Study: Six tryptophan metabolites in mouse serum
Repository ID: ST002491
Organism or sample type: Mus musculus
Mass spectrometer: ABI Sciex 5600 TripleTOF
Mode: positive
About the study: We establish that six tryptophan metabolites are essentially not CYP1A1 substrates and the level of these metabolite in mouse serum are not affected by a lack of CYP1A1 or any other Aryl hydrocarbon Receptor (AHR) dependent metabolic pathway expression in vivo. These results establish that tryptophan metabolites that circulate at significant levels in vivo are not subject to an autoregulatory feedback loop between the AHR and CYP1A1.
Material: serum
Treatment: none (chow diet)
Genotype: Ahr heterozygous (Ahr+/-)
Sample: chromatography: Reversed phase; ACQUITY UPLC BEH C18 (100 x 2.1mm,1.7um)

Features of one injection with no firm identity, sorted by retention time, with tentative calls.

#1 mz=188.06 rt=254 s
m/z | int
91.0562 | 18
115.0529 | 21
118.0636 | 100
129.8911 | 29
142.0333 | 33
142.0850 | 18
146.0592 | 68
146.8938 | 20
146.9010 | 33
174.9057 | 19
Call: Likely inorganic or metal-containing ion. A better scan would help confirm this. Confidence 0.78.

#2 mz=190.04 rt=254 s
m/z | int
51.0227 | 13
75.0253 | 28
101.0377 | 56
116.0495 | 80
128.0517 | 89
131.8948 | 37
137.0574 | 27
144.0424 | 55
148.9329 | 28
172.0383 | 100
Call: Likely inorganic or metal-containing ion. A better scan would help confirm this. Confidence 0.78.

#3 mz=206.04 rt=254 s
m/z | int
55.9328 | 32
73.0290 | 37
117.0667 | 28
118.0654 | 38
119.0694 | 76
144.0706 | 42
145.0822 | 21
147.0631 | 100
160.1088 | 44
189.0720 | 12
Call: Likely siloxane background ion. A better scan would help confirm this. Confidence 0.93.

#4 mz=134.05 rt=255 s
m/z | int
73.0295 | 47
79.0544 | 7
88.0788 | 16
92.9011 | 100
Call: Likely inorganic or metal-containing ion. A better scan would help confirm this. Confidence 0.78.

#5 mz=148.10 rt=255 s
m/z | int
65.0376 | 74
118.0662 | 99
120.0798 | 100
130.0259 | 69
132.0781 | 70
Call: Likely inorganic or metal-containing ion. A better scan would help confirm this. Confidence 0.78. The spectrum may be mixed.

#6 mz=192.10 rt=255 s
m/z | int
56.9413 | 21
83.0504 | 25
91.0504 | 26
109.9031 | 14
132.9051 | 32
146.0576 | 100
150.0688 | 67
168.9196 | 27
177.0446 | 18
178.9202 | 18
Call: Likely inorganic or metal-containing ion. A better scan would help confirm this. Confidence 0.78. The spectrum may be mixed.

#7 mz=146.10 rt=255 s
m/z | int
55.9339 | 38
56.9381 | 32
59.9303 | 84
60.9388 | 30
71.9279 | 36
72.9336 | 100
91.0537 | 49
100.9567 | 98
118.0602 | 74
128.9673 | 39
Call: Likely inorganic or metal-containing ion. A better scan would help confirm this. Confidence 0.78.

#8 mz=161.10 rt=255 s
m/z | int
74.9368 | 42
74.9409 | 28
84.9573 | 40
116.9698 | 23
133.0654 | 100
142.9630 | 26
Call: Likely inorganic or metal-containing ion. A better scan would help confirm this. Confidence 0.78.

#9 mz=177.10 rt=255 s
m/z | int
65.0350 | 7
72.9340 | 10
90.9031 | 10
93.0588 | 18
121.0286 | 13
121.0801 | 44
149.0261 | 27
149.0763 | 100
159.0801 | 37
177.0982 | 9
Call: Not annotated.

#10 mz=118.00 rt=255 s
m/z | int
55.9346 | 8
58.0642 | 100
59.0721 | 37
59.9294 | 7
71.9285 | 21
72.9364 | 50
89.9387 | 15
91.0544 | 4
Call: Likely inorganic or metal-containing ion. Confidence 0.80.

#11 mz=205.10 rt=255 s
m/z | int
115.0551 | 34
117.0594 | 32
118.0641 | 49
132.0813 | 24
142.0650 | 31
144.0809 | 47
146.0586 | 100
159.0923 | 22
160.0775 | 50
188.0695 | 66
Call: Likely inorganic or metal-containing ion. A better scan would help confirm this. Confidence 0.78.

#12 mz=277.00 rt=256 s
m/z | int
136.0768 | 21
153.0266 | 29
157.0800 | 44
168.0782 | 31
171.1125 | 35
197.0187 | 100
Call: Likely inorganic or metal-containing ion. A better scan would help confirm this. Confidence 0.78.

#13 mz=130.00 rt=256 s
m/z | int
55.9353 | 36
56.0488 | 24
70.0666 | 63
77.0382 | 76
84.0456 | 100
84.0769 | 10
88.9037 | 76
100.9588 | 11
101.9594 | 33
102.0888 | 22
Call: Likely inorganic or metal-containing ion. Confidence 0.80.

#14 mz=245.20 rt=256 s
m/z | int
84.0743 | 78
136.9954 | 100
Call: Likely inorganic or metal-containing ion. A better scan would help confirm this. Confidence 0.78.

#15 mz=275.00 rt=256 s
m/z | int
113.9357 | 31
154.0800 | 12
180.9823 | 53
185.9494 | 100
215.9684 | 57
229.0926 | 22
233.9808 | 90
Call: Likely inorganic or metal-containing ion. A better scan would help confirm this. Confidence 0.78.

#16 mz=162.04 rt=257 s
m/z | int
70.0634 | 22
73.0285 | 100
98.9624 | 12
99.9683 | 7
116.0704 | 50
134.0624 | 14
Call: Fragments with one fitting formula: 73.0285 C3H5O2+.

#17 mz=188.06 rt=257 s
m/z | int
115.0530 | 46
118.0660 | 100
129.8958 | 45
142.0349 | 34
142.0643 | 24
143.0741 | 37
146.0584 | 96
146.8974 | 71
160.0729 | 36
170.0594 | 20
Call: Likely inorganic or metal-containing ion. A better scan would help confirm this. Confidence 0.78.

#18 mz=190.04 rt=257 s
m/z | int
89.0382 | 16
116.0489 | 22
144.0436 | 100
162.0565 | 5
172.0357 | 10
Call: Likely inorganic or metal-containing ion. A better scan would help confirm this. Confidence 0.78.

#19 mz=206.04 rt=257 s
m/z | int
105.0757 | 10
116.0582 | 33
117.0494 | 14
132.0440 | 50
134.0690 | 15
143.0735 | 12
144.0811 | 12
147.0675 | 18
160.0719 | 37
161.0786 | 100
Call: Likely siloxane background ion. A better scan would help confirm this. Confidence 0.93.

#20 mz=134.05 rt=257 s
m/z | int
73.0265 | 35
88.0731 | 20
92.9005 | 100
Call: Likely inorganic or metal-containing ion. A better scan would help confirm this. Confidence 0.78.

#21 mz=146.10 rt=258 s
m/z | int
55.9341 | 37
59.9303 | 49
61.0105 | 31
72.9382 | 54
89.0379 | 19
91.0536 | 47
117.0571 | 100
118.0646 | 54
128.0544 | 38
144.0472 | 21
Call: Likely inorganic or metal-containing ion. A better scan would help confirm this. Confidence 0.78.

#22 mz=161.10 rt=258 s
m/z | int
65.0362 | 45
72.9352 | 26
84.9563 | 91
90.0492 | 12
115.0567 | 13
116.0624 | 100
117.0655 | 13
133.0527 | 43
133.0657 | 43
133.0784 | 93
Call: Likely inorganic or metal-containing ion. A better scan would help confirm this. Confidence 0.78. The spectrum may be mixed.

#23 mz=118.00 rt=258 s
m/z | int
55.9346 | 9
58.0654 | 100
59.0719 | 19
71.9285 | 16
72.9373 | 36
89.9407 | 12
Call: Likely inorganic or metal-containing ion. Confidence 0.80.

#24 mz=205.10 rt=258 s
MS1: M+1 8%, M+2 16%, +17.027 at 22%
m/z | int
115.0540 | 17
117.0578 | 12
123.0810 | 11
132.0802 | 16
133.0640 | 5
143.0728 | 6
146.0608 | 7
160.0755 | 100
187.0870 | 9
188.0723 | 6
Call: Likely inorganic or metal-containing ion. A better scan would help confirm this. Confidence 0.78.

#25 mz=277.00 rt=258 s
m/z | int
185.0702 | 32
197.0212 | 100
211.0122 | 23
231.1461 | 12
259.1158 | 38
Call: Likely inorganic or metal-containing ion. A better scan would help confirm this. Confidence 0.78.

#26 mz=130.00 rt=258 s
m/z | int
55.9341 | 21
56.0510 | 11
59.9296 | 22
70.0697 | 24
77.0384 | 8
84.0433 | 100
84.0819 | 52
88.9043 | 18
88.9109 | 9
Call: Likely inorganic or metal-containing ion. A better scan would help confirm this. Confidence 0.78.

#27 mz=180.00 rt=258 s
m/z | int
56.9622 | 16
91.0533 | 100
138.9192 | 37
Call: Likely inorganic or metal-containing ion. A better scan would help confirm this. Confidence 0.78.

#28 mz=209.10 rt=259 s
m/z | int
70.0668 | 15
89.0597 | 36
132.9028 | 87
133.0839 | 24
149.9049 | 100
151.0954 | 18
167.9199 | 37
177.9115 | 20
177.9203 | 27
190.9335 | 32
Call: Likely inorganic or metal-containing ion. A better scan would help confirm this. Confidence 0.78.

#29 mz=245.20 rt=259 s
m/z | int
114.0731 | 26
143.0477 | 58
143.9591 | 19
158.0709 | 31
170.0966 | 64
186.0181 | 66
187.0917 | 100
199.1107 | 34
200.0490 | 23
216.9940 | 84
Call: Likely inorganic or metal-containing ion. A better scan would help confirm this. Confidence 0.78.

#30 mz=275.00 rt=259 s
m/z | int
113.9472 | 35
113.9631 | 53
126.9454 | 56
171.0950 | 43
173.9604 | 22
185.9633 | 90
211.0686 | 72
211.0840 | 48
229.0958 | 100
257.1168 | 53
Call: Likely inorganic or metal-containing ion. A better scan would help confirm this. Confidence 0.78.
